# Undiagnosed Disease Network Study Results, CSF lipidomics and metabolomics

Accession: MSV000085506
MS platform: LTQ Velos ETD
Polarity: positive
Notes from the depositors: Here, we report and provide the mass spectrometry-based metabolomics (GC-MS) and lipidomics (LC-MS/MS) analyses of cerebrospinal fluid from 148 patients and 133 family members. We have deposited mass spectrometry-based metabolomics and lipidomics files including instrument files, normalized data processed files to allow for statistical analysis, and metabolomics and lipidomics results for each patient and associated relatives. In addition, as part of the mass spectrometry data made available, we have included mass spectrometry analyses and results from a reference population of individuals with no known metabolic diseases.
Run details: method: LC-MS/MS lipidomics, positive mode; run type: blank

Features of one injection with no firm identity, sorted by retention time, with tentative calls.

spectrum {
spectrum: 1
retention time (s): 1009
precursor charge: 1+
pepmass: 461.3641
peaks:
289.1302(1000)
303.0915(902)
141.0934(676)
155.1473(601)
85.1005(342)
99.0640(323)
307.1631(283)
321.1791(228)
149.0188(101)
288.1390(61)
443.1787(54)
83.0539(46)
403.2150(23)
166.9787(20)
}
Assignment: Ion formula probably C29H49O4+. This scan alone may not settle the call. Much of the strong signal is not assigned to this ion.

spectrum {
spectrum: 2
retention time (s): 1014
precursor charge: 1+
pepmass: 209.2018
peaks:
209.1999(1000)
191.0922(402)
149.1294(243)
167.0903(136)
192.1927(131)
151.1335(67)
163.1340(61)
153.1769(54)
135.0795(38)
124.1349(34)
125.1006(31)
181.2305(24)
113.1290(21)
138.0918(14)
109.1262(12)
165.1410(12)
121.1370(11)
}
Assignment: Ion formula C13H25N2+; adduct and structure open. This scan alone may not settle the call.

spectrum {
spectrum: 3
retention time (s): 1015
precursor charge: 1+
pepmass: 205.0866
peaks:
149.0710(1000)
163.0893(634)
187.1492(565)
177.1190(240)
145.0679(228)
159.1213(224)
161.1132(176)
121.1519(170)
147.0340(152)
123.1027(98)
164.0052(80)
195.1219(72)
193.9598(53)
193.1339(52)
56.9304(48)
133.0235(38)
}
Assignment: Ion formula probably C12H13O3+. This scan alone may not settle the call. Much of the strong signal is not assigned to this ion.

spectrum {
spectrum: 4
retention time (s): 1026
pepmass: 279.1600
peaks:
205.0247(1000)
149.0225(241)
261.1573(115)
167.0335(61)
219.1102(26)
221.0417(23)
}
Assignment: Ion formula C16H23O4+; adduct and structure open. This scan alone may not settle the call. Much of the strong signal is not assigned to this ion.

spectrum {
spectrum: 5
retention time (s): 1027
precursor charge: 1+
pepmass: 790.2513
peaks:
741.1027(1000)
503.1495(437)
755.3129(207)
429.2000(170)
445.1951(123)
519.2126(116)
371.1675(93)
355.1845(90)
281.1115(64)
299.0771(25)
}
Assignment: Likely siloxane background ion. This scan alone may not settle the call. (p = 0.93)

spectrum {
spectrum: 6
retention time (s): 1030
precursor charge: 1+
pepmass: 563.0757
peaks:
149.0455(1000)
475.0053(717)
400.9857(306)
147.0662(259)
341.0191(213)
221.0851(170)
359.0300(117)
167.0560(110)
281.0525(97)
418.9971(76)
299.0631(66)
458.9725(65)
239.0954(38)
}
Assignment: Likely siloxane background ion. (p = 0.95)

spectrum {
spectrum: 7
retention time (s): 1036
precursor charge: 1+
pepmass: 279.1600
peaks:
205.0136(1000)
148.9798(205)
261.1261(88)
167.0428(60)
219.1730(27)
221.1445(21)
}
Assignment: Ion formula C16H23O4+; adduct and structure open. This scan alone may not settle the call. Much of the strong signal is not assigned to this ion.

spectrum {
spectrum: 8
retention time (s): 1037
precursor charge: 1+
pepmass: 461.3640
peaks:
149.0240(1000) "C8H5O3+"
167.0344(27)
}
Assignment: [M+H]+ of C29H48O4; a weak lead is 1-O-decyl 2-O-(9-methyldecyl) benzene-1,2-dicarboxylate, CCCCCCCCCCOC(=O)c1ccccc1C(=O)OCCCCCCCCC(C)C or something close to it. Class: Benzene and substituted derivatives. (p = 0.52).
Possible structures for C29H48O4 [M+H]+ (probability): 1-O-decyl 2-O-undecyl benzene-1,2-dicarboxylate, CCCCCCCCCCCOC(=O)c1ccccc1C(=O)OCCCCCCCCCC: 25% | CCCCCCCCCCCCCCOC(=O)c1ccccc1C(=O)OC(C(C)C)C(C)C: 4% | 2-O-heptan-2-yl 1-O-tetradecyl benzene-1,2-dicarboxylate, CCCCCCCCCCCCCCOC(=O)c1ccccc1C(=O)OC(C)CCCCC: 3% | 1-O-decyl 2-O-(9-methyldecyl) benzene-1,2-dicarboxylate, CCCCCCCCCCOC(=O)c1ccccc1C(=O)OCCCCCCCCC(C)C: 3% | not listed: 65%
